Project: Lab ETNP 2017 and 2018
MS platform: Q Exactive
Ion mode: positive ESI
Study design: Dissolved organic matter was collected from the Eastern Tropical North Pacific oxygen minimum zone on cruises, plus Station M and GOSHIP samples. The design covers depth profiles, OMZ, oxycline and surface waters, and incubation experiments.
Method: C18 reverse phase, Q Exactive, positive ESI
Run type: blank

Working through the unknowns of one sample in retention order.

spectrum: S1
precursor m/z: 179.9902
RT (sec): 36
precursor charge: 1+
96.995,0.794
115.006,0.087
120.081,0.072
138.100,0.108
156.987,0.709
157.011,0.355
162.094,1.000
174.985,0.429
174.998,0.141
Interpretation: Probably not a sample metabolite as such: calcium adduct ion, CaC5H6N3S+. (p = 0.62)

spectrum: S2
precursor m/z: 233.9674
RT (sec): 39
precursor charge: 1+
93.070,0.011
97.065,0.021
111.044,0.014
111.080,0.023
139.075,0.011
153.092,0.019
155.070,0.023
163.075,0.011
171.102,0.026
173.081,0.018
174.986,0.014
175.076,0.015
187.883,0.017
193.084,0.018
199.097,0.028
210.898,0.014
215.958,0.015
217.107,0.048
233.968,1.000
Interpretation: Reads as inorganic or metal-containing ion. A better scan would help confirm this. (p = 0.54)

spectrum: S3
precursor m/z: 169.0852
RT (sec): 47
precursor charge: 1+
79.054,0.056 [C6H7+ (C3H6O3 lost)]
81.070,0.357 [C6H9+ (C3H4O3 lost)]
109.065,1.000 [C7H9O+ (C2H4O2 lost)]
111.044,0.197 [C6H7O2+ (C3H6O lost)]
123.080,0.345
127.075,0.074 [C7H11O2+ (C2H2O lost)]
128.953,0.269
151.075,0.042 [C9H11O2+ (H2O lost)]
Interpretation: Likely formula C9H12O3 ([M+H]+, ion C9H13O3+). (p = 0.82).
Chance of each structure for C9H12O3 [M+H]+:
  0.15 3-methyl-2-(3-oxobutyl)-2H-furan-5-one, CC(=O)CCC1OC(=O)C=C1C
  0.14 3,5-dimethyl-5-(2-oxopropyl)furan-2-one, CC(=O)CC1(C)C=C(C)C(=O)O1
  0.05 CC(=O)CCC1=C(C)COC1=O (in silico)
  0.66 not listed

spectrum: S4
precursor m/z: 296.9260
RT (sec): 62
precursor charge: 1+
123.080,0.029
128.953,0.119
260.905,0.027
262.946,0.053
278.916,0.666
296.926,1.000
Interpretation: Reads as inorganic or metal-containing ion. (p = 0.80)

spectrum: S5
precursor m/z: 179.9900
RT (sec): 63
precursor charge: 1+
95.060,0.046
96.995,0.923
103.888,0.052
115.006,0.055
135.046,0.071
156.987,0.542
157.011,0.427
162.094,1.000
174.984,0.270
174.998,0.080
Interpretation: Probably not a sample metabolite as such: calcium adduct ion, CaC5H6N3S+. (p = 0.62)

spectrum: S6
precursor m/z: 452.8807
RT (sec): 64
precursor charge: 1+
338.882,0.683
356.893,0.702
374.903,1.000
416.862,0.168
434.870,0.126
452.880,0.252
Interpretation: Reads as inorganic or metal-containing ion. (p = 0.80)

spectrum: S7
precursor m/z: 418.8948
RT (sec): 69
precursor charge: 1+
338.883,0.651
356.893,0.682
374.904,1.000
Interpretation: Reads as inorganic or metal-containing ion. (p = 0.80)

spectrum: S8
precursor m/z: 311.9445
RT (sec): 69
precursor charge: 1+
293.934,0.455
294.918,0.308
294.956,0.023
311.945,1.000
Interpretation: Reads as inorganic or metal-containing ion. (p = 0.80)

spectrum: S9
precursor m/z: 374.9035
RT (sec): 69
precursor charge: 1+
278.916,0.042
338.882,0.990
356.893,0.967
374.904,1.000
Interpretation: Reads as inorganic or metal-containing ion. (p = 0.80)

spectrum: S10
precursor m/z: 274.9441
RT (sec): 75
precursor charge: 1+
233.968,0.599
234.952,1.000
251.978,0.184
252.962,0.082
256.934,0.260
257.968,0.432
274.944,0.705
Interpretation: Reads as inorganic or metal-containing ion. (p = 0.80)

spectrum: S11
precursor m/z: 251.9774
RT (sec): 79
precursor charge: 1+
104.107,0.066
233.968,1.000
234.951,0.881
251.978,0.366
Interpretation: Reads as inorganic or metal-containing ion. (p = 0.80)

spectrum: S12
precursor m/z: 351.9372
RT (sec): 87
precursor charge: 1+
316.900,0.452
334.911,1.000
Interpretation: Reads as inorganic or metal-containing ion. (p = 0.80)

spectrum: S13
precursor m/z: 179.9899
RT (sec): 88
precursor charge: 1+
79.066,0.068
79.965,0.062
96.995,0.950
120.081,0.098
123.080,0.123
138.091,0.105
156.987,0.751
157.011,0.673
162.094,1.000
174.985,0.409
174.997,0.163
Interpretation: Probably not a sample metabolite as such: calcium adduct ion, CaC5H6N3S+. (p = 0.62)

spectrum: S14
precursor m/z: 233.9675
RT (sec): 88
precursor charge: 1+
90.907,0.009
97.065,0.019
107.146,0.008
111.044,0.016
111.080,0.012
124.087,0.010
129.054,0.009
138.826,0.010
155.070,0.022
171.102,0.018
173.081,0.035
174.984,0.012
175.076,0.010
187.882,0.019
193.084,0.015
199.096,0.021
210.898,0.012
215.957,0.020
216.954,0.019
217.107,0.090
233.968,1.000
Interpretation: Mass differences fit H2O to 215.957. No formula scored well. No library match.

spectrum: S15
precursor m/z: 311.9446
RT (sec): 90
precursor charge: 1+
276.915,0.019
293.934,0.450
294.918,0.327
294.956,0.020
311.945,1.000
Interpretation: Reads as inorganic or metal-containing ion. (p = 0.80)

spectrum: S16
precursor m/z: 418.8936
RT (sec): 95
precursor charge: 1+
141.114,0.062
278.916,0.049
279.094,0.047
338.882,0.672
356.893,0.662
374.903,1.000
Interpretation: Reads as inorganic or metal-containing ion. (p = 0.80)
